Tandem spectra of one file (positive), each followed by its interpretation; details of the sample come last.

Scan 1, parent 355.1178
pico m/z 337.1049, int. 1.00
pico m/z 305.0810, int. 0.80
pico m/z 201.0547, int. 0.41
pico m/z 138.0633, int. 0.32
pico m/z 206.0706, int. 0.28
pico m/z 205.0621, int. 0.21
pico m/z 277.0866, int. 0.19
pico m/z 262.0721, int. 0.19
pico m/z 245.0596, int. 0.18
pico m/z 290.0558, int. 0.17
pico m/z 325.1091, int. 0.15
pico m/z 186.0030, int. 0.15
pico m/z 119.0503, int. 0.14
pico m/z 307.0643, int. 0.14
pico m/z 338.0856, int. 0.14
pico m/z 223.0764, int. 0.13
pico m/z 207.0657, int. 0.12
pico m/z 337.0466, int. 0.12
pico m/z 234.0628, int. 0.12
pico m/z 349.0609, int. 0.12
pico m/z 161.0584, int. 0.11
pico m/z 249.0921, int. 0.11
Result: C20H19O6+; most likely C20H18O6 as [M+H]+. No structure assigned. (p = 0.74). Observed at 2.9 min.
Assigned peaks: 337.1049 C20H17O5+ (H2O lost); 325.1091 C19H17O5+ (CH2O lost); 305.0810 C19H13O4+ (CH6O2 lost); 277.0866 C18H13O3+ (C2H6O3 lost); 249.0921 C17H13O2+ (C3H6O4 lost); 245.0596 C17H9O2+ (C3H10O4 lost); 223.0764 C15H11O2+ (C5H8O4 lost); 207.0657 C11H11O4+ (C9H8O2 lost); 201.0547 C12H9O3+ (C8H10O3 lost); 161.0584 C10H9O2+ (C10H10O4 lost); 119.0503 C8H7O+

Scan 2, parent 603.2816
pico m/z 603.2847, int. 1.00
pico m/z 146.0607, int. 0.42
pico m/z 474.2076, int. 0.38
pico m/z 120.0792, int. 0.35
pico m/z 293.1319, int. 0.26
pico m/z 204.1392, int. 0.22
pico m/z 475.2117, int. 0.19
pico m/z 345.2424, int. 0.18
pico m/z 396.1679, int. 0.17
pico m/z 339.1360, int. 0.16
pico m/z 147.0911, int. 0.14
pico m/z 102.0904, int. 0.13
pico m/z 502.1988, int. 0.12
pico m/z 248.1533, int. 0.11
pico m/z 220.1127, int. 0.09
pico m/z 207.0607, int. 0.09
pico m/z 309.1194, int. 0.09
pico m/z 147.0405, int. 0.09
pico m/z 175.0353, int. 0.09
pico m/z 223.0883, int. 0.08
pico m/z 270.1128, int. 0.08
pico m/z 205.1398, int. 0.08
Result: C33H39N4O7+; most likely C33H38N4O7 as [M+H]+. No structure assigned. A better scan would help confirm this. (p = 0.79). Observed at 2.7 min.
Assigned peaks: 603.2847 C33H39N4O7+ precursor; 502.1988 C28H28N3O6+ (C5H11NO lost); 474.2076 C32H28NO3+ (CH11N3O4 lost); 345.2424 C22H33O3+; 309.1194 C13H17N4O5+; 270.1128 C16H16NO3+; 223.0883 C14H11N2O+; 220.1127 C16H14N+; 207.0607 C6H11N2O6+; 204.1392 C13H18NO+; 175.0353 C5H7N2O5+; 147.0911 C9H11N2+; 147.0405 C4H7N2O4+; 146.0607 C9H8NO+; 120.0792 C8H10N+; 102.0904 C5H12NO+

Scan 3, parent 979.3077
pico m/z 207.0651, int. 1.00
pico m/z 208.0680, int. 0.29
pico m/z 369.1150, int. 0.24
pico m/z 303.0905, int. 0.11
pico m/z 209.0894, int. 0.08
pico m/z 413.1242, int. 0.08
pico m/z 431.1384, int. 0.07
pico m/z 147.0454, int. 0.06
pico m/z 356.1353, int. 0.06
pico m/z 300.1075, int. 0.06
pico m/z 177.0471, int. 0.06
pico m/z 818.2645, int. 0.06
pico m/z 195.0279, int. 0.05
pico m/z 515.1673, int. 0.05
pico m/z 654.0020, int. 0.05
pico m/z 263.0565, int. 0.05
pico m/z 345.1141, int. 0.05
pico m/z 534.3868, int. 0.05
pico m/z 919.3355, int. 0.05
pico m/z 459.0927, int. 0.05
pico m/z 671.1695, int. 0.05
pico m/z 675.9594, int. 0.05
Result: Best ion formula, uncertain: C45H55O24+. (p = 0.57). Observed at 3.1 min.
Assigned peaks: 671.1695 C25H35O21+; 459.0927 C22H19O11+; 431.1384 C15H27O14+; 413.1242 C22H21O8+; 345.1141 C22H17O4+; 303.0905 C9H19O11+; 263.0565 C13H11O6+; 207.0651 C11H11O4+; 195.0279 C9H7O5+

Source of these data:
Organism: Citrus sinensis
Instrument: maXis 4G
Preparation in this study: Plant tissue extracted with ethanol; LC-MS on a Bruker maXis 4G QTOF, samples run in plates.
Health: Survivor
Material: Budwood
Hlb disease rating: 1.5
Strain: Parson Brown
Genotype: rootstock: Sour Orange
Project: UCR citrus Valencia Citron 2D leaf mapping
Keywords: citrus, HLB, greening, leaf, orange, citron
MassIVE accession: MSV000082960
